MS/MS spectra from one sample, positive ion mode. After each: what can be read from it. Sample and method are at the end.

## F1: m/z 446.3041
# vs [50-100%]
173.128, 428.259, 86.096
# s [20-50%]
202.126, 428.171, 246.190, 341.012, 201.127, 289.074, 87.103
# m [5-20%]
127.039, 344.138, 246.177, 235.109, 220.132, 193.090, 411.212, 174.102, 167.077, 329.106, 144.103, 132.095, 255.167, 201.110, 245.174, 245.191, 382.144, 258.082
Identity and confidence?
C21H41N4O6+; most likely C21H40N4O6 as [M+H]+. No structure assigned. What was isolated is the M+1 isotope of that ion. RT = 13.6 min

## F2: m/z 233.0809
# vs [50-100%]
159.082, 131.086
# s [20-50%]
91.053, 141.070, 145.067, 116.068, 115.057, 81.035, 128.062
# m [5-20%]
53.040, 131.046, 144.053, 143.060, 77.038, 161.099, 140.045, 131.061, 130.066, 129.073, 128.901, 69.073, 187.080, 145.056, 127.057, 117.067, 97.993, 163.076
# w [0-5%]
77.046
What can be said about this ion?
The ion is C13H13O4+. RT = 13.6 min

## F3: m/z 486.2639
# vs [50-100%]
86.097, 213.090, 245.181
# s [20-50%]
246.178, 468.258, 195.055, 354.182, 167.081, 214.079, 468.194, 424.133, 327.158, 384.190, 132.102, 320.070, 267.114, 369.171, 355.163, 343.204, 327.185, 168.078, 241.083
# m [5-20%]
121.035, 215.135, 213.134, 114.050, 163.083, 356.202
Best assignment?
Tentative composition C22H37N4O8+. What was isolated is the M+1 isotope of that ion. RT = 13.6 min

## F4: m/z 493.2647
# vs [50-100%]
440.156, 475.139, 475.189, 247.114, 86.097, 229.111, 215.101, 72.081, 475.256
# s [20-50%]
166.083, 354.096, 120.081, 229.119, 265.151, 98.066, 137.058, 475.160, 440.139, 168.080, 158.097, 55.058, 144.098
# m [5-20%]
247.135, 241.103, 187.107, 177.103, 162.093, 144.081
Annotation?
Tentative composition C24H37N4O7+. RT = 13.7 min

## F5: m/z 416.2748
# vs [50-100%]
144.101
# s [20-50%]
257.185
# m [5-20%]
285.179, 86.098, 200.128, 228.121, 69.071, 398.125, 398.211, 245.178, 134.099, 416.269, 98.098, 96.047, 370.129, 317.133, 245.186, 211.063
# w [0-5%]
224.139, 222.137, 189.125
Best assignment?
Small ions: 86.098 C5H12N+, 69.071 C5H9+. RT = 13.6 min

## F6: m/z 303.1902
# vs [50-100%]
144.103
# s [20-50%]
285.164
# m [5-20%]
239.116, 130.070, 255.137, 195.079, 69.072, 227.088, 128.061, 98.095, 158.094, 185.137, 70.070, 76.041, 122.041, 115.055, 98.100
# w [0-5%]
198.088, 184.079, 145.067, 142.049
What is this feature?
Tentative composition C14H27N2O5+. This spectrum alone may not be enough to confirm it. RT = 13.6 min.
Peak formulas, by exact mass: 115.055: C9H7+ | 142.049: C6H8NO3+ | 144.103: C7H14NO2+

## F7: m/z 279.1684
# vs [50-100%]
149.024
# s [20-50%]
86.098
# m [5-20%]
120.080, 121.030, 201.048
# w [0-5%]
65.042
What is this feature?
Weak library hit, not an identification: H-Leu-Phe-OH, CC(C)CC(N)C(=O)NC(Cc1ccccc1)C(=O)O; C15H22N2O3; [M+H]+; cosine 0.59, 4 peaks. Tentative formulas, best first: C15H23N2O3+ 0.22. RT = 13.6 min

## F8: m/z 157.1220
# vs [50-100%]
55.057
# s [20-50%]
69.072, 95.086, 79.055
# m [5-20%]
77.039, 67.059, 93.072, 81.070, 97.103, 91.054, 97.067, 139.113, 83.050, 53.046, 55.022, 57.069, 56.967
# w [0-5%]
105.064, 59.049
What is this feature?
C9H17O2+; most likely C9H16O2 as [M+H]+. No structure assigned. Some main peaks are unassigned, so the spectrum may be mixed. RT = 13.6 min

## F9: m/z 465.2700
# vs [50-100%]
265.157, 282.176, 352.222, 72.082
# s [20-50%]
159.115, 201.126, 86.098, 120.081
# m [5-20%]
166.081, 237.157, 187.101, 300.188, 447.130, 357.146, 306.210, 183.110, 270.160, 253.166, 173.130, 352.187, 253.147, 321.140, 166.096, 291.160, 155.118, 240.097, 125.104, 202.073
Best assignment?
Small ions: 120.081 C8H10N+. RT = 13.6 min

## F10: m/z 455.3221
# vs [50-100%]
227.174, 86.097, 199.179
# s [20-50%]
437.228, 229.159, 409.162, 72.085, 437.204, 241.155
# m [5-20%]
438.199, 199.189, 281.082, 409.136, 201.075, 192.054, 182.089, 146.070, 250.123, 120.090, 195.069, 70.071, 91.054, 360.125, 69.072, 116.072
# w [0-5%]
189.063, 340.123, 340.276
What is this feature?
Tentative composition C23H43N4O5+. RT = 13.6 min.
Chance of each structure for C23H42N4O5 [M+H]+: Ile-Ile-Ile-Pro, CCC(C)C(N)C(=O)NC(C(=O)NC(C(=O)N1CCCC1C(=O)O)C(C)CC)C(C)CC, p=0.19 | CC(C)CC(N)C(=O)NC(CC(C)C)C(=O)NC(CC(C)C)C(=O)N1CCCC1C(=O)O, p=0.11 | other, p=0.70
Peak formulas, by exact mass: 86.097: C5H12N+ | 91.054: C7H7+ | 199.179: C11H23N2O+ | 201.075: C9H13O5+ | 227.174: C12H23N2O2+ | 229.159: C16H21O+ | 241.155: C12H21N2O3+ | 250.123: C17H16NO+ | 340.276: C22H34N3+

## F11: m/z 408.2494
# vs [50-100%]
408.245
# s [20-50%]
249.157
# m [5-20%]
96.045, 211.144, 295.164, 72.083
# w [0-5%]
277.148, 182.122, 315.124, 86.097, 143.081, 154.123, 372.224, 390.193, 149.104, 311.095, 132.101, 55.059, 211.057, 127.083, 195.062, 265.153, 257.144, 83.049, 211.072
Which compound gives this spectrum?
Small ions: 96.045 C5H6NO+, 86.097 C5H12N+. RT = 13.7 min

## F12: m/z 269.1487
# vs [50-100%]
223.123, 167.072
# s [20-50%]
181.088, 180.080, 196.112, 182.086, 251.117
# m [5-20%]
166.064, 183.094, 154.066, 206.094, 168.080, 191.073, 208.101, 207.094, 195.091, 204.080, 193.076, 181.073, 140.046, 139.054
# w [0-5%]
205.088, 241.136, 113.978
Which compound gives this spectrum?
Reads as calcium adduct ion (CaC13H27NS+). RT = 13.6 min

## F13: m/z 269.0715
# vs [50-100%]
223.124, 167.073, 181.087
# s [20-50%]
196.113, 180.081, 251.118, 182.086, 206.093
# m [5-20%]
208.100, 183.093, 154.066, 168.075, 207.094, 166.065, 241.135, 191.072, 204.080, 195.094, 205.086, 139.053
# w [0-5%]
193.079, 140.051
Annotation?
Reads as calcium adduct ion (CaC8H20NO4Cl+). RT = 13.6 min

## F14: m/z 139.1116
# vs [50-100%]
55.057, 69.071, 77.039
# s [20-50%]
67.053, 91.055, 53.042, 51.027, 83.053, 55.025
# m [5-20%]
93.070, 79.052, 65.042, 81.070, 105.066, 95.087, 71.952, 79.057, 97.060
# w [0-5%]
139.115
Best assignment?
C9H15O+; most likely C9H14O as [M+H]+. No structure assigned. Some main peaks are unassigned, so the spectrum may be mixed. RT = 13.6 min

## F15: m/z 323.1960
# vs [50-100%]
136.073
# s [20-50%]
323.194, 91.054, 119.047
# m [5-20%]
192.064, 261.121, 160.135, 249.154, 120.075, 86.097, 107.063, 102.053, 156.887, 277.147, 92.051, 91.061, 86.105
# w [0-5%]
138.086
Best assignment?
Tentative formulas, best first: C17H27N2O4+ 0.18. Small ions: 160.135 C8H18NO2+, 86.097 C5H12N+. RT = 13.6 min

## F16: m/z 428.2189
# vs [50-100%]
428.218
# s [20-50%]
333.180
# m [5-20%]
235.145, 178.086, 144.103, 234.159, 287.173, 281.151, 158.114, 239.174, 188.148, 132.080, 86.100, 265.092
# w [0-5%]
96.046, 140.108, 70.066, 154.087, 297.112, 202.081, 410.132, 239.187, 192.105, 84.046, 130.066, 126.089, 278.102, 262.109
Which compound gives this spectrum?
Small ions: 140.108 C8H14NO+, 130.066 C9H8N+, 70.066 C4H8N+. RT = 13.7 min

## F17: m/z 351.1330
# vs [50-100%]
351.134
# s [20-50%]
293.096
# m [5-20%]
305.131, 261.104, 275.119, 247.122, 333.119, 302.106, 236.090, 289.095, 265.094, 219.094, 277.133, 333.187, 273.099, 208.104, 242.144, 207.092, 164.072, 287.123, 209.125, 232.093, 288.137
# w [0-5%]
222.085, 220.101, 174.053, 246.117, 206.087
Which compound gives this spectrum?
Tentative composition C20H19N2O4+. RT = 13.7 min

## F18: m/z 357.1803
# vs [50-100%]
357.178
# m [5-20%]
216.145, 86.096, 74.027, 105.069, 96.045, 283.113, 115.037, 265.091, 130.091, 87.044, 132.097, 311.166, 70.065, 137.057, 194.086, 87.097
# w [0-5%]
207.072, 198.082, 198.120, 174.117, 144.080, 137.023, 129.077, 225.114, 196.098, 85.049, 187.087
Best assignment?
Small ions: 87.044 C4H7O2+, 86.096 C5H12N+, 70.065 C4H8N+. RT = 13.6 min

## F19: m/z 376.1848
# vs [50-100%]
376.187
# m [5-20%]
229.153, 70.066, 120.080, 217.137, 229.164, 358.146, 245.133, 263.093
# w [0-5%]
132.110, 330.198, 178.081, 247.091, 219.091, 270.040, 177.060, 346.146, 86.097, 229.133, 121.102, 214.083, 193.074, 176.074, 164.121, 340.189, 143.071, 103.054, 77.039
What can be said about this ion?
C17H27N3NaO5+; most likely C17H27N3O5 as [M+Na]+. No structure assigned. Another ion of the same compound would help confirm this. RT = 13.6 min.
Peak formulas, by exact mass: 70.066: C4H8N+ | 77.039: C6H5+ | 86.097: C5H12N+ | 103.054: C8H7+ | 121.102: C9H13+ | 143.071: C7H11O3+ | 178.081: C5H12N3O4+ | 219.091: C15H11N2+ | 229.153: C9H22N2NaO3+ | 263.093: C14H15O5+ | 340.189: C16H26N3O5+ (CHNa lost) | 376.187: precursor

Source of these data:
Source given for the study: vinegar
MS platform: Agilent 5977B,  TripleTOF5600
Material: commercial vinegar
Dataset: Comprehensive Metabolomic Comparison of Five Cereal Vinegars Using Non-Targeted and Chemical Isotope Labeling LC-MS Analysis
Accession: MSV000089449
